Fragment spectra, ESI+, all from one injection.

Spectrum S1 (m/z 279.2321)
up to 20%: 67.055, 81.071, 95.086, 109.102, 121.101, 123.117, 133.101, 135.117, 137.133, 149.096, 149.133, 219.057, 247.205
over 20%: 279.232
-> Tentatively the lipid FA 17:3 methyl ester (C18H30O2, [M+H]+). Retention 816 s.

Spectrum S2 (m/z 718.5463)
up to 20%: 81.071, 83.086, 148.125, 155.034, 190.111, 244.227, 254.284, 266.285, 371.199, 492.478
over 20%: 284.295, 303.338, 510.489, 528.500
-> Likely formula C39H75NO10 ([M+H]+, ion C39H76NO10+). Class: Sphingolipids. Retention 811 s.
Chance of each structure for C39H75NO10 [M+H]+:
CCCCCCCCCCCCCCCC(O)C(COC1OC(C(=O)OC)C(O)C(O)C1O)NC(=O)C(O)CCCCCCCCCCCC (0.16)
none of these (0.84)

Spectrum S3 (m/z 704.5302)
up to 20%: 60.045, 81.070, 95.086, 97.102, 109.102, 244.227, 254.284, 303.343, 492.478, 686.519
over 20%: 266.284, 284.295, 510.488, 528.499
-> Tentatively Alpha-Galactouronosylceramide II, CCCCCCCCCCCCCCCC(O)C(COC1OC(C(=O)O)C(O)C(O)C1O)NC(=O)C(O)CCCCCCCCCCCC or a related isomer (C38H73NO10, [M+H]+). Class: Sphingolipids. Retention 762 s.
Chance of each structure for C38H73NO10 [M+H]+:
Alpha-Galactouronosylceramide II, CCCCCCCCCCCCCCCC(O)C(COC1OC(C(=O)O)C(O)C(O)C1O)NC(=O)C(O)CCCCCCCCCCCC (0.69)
none of these (0.31)

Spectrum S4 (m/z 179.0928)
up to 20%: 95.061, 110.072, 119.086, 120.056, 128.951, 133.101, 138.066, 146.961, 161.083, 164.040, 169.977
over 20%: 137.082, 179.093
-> Likely formula C8H10N4O ([M+H]+, ion C8H11N4O+). Retention 833 s.

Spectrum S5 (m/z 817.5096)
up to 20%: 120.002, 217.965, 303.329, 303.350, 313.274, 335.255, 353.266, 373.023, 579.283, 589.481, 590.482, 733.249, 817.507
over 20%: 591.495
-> Tentatively the lipid SQDG 32:0 (C41H78O12S, [M+Na]+). Retention 838 s.

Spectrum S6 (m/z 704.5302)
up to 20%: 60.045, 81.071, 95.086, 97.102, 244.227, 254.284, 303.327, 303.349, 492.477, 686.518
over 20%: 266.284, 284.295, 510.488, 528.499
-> Tentatively Alpha-Galactouronosylceramide II, CCCCCCCCCCCCCCCC(O)C(COC1OC(C(=O)O)C(O)C(O)C1O)NC(=O)C(O)CCCCCCCCCCCC or a related isomer (C38H73NO10, [M+H]+). Class: Sphingolipids. Retention 799 s.
Chance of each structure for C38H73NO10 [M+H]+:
Alpha-Galactouronosylceramide II, CCCCCCCCCCCCCCCC(O)C(COC1OC(C(=O)O)C(O)C(O)C1O)NC(=O)C(O)CCCCCCCCCCCC (0.69)
none of these (0.31)

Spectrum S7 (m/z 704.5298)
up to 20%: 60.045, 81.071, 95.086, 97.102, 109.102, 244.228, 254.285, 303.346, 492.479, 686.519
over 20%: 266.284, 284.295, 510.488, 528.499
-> Tentatively Alpha-Galactouronosylceramide II, CCCCCCCCCCCCCCCC(O)C(COC1OC(C(=O)O)C(O)C(O)C1O)NC(=O)C(O)CCCCCCCCCCCC or a related isomer (C38H73NO10, [M+H]+). Class: Sphingolipids. Retention 786 s.
Chance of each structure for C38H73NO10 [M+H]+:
Alpha-Galactouronosylceramide II, CCCCCCCCCCCCCCCC(O)C(COC1OC(C(=O)O)C(O)C(O)C1O)NC(=O)C(O)CCCCCCCCCCCC (0.69)
none of these (0.31)

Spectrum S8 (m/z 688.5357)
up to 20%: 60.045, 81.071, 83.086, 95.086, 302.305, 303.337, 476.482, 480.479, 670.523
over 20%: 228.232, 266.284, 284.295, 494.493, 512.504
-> [M+H]+ of C38H73NO9; probably alpha-glucuronyl ceramide, CCCCCCCCCCCCCCCC(O)C(COC1OC(C(=O)O)C(O)C(O)C1O)NC(=O)CCCCCCCCCCCCC or a near isomer. Class: Sphingolipids. Retention 779 s.
Chance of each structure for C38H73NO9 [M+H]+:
alpha-glucuronyl ceramide, CCCCCCCCCCCCCCCC(O)C(COC1OC(C(=O)O)C(O)C(O)C1O)NC(=O)CCCCCCCCCCCCC (0.75)
none of these (0.25)

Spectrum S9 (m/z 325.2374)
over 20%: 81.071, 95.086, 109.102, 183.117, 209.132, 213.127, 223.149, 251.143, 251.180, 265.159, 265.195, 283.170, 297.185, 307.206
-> Ion formula probably C19H33O4+. Retention 779 s.

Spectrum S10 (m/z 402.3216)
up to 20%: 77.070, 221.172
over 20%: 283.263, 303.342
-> Ion formula probably C22H44NO5+. Retention 789 s.

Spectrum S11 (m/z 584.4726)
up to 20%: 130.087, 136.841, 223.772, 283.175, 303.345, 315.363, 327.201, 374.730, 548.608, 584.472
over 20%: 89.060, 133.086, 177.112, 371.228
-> Tentatively CCCCCCCCCCCCCCOCCOCCOCCOCCOCCOCCOCCOCCO or a related isomer (C30H62O9, [M+NH4]+). Class: Organooxygen compounds. This scan alone may not settle the call. Retention 810 s.
Chance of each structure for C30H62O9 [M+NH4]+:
CCCCCCCCCCCCCCOCCOCCOCCOCCOCCOCCOCCOCCO (0.66)
none of these (0.34)

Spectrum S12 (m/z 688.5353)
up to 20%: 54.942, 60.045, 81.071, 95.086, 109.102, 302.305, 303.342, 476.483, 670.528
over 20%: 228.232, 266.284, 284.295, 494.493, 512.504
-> [M+H]+ of C38H73NO9; probably alpha-glucuronyl ceramide, CCCCCCCCCCCCCCCC(O)C(COC1OC(C(=O)O)C(O)C(O)C1O)NC(=O)CCCCCCCCCCCCC or a near isomer. Class: Sphingolipids. Retention 792 s.
Chance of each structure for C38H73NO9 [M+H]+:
alpha-glucuronyl ceramide, CCCCCCCCCCCCCCCC(O)C(COC1OC(C(=O)O)C(O)C(O)C1O)NC(=O)CCCCCCCCCCCCC (0.75)
none of these (0.25)

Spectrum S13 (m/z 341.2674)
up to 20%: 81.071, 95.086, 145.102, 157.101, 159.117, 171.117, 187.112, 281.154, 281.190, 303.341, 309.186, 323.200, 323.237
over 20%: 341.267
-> Ion formula probably C18H38NaO4+. Another ion of the same compound would help confirm this. Retention 779 s.

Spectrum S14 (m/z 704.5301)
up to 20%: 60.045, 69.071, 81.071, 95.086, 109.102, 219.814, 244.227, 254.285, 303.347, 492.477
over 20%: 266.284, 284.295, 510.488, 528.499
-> Tentatively Alpha-Galactouronosylceramide II, CCCCCCCCCCCCCCCC(O)C(COC1OC(C(=O)O)C(O)C(O)C1O)NC(=O)C(O)CCCCCCCCCCCC or a related isomer (C38H73NO10, [M+H]+). Class: Sphingolipids. Retention 767 s.
Chance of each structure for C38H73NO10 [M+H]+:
Alpha-Galactouronosylceramide II, CCCCCCCCCCCCCCCC(O)C(COC1OC(C(=O)O)C(O)C(O)C1O)NC(=O)C(O)CCCCCCCCCCCC (0.70)
none of these (0.30)

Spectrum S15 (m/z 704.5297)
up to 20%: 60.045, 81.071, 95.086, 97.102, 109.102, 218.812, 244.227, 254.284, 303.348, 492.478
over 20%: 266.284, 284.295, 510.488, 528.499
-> Tentatively Alpha-Galactouronosylceramide II, CCCCCCCCCCCCCCCC(O)C(COC1OC(C(=O)O)C(O)C(O)C1O)NC(=O)C(O)CCCCCCCCCCCC or a related isomer (C38H73NO10, [M+H]+). Class: Sphingolipids. Retention 773 s.
Chance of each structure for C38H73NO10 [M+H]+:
Alpha-Galactouronosylceramide II, CCCCCCCCCCCCCCCC(O)C(COC1OC(C(=O)O)C(O)C(O)C1O)NC(=O)C(O)CCCCCCCCCCCC (0.69)
none of these (0.31)

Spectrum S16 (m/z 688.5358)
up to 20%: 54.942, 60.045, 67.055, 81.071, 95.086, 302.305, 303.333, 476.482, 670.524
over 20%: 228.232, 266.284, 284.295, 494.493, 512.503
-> [M+H]+ of C38H73NO9; probably alpha-glucuronyl ceramide, CCCCCCCCCCCCCCCC(O)C(COC1OC(C(=O)O)C(O)C(O)C1O)NC(=O)CCCCCCCCCCCCC or a near isomer. Class: Sphingolipids. Retention 799 s.
Chance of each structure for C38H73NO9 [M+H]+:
alpha-glucuronyl ceramide, CCCCCCCCCCCCCCCC(O)C(COC1OC(C(=O)O)C(O)C(O)C1O)NC(=O)CCCCCCCCCCCCC (0.75)
none of these (0.25)

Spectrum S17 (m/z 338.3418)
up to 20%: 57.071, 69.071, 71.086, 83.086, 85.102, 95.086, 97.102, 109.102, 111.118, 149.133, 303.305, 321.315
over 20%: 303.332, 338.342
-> Tentatively the lipid FA 22:1 amide (C22H43NO, [M+H]+). Retention 842 s.

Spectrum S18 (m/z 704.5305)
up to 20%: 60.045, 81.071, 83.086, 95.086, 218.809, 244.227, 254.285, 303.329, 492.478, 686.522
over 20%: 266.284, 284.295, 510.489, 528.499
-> Tentatively Alpha-Galactouronosylceramide II, CCCCCCCCCCCCCCCC(O)C(COC1OC(C(=O)O)C(O)C(O)C1O)NC(=O)C(O)CCCCCCCCCCCC or a related isomer (C38H73NO10, [M+H]+). Class: Sphingolipids. Retention 780 s.
Chance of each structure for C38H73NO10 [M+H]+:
Alpha-Galactouronosylceramide II, CCCCCCCCCCCCCCCC(O)C(COC1OC(C(=O)O)C(O)C(O)C1O)NC(=O)C(O)CCCCCCCCCCCC (0.70)
none of these (0.30)

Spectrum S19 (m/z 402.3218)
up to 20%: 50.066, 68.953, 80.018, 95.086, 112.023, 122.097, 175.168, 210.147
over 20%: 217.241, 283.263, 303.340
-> Ion formula probably C22H44NO5+. This scan alone may not settle the call. Retention 803 s.

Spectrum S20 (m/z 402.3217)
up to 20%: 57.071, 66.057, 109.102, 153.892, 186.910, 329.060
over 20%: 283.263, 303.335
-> Ion formula probably C22H44NO5+. This scan alone may not settle the call. Retention 796 s.

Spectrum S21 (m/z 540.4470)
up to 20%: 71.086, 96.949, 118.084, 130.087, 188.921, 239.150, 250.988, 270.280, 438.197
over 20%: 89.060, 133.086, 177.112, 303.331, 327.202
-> Tentatively CCCCCCCCCCCCCCOCCOCCOCCOCCOCCOCCOCCO or a related isomer (C28H58O8, [M+NH4]+). Class: Organooxygen compounds. Retention 812 s.
Chance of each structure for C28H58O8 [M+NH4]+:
CCCCCCCCCCCCCCOCCOCCOCCOCCOCCOCCOCCO (0.58)
none of these (0.42)

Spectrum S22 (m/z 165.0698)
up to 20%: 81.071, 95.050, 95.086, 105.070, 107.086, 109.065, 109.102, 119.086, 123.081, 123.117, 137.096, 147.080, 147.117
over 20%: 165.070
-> Unassigned. Retention 760 s.

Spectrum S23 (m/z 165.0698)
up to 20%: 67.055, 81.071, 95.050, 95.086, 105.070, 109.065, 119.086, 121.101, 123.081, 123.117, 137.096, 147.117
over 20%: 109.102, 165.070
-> No confident match or formula. Retention 768 s.

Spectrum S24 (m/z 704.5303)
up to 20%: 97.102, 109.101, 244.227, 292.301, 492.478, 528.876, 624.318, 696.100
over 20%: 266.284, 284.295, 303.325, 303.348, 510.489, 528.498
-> Tentatively Alpha-Galactouronosylceramide II, CCCCCCCCCCCCCCCC(O)C(COC1OC(C(=O)O)C(O)C(O)C1O)NC(=O)C(O)CCCCCCCCCCCC or a related isomer (C38H73NO10, [M+H]+). Class: Sphingolipids. Retention 831 s.
Chance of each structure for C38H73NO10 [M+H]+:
Alpha-Galactouronosylceramide II, CCCCCCCCCCCCCCCC(O)C(COC1OC(C(=O)O)C(O)C(O)C1O)NC(=O)C(O)CCCCCCCCCCCC (0.65)
none of these (0.35)

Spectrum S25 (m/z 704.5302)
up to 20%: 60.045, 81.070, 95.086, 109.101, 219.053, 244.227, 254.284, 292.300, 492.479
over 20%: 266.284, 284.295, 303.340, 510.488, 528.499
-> Tentatively Alpha-Galactouronosylceramide II, CCCCCCCCCCCCCCCC(O)C(COC1OC(C(=O)O)C(O)C(O)C1O)NC(=O)C(O)CCCCCCCCCCCC or a related isomer (C38H73NO10, [M+H]+). Retention 821 s.
Chance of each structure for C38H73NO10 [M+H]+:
Alpha-Galactouronosylceramide II, CCCCCCCCCCCCCCCC(O)C(COC1OC(C(=O)O)C(O)C(O)C1O)NC(=O)C(O)CCCCCCCCCCCC (0.67)
none of these (0.33)

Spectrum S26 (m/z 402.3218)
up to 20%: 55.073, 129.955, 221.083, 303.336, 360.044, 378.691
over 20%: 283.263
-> Ion formula probably C22H44NO5+. This scan alone may not settle the call. Retention 783 s.

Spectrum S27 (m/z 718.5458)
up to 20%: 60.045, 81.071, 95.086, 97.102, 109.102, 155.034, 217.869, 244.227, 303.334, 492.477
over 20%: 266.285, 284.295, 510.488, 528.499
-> Likely formula C39H75NO10 ([M+H]+, ion C39H76NO10+). Class: Sphingolipids. Retention 818 s.
Chance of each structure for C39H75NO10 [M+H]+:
CCCCCCCCCCCCCCCC(O)C(COC1OC(C(=O)OC)C(O)C(O)C1O)NC(=O)C(O)CCCCCCCCCCCC (0.16)
none of these (0.84)

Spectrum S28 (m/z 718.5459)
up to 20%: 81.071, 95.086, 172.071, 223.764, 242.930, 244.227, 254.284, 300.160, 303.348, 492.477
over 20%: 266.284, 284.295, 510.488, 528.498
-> Likely formula C39H75NO10 ([M+H]+, ion C39H76NO10+). Class: Sphingolipids. Retention 825 s.
Chance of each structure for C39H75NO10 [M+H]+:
CCCCCCCCCCCCCCCC(O)C(COC1OC(C(=O)OC)C(O)C(O)C1O)NC(=O)C(O)CCCCCCCCCCCC (0.16)
none of these (0.84)

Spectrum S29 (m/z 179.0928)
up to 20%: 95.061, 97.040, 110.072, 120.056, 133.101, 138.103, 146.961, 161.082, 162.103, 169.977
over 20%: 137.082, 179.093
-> Likely formula C8H10N4O ([M+H]+, ion C8H11N4O+). Retention 840 s.

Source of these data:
Listed for the study as a whole: Synechococcus, environmental samples
Mass spectrometer: Orbitrap QExactive HF
Preparation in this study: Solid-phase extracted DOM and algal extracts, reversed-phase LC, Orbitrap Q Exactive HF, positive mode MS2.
Material: marine DOM
Title: DOM Interlab-LCMS 2021 - lab15
Tags: DOM, Interlab Study
Accession: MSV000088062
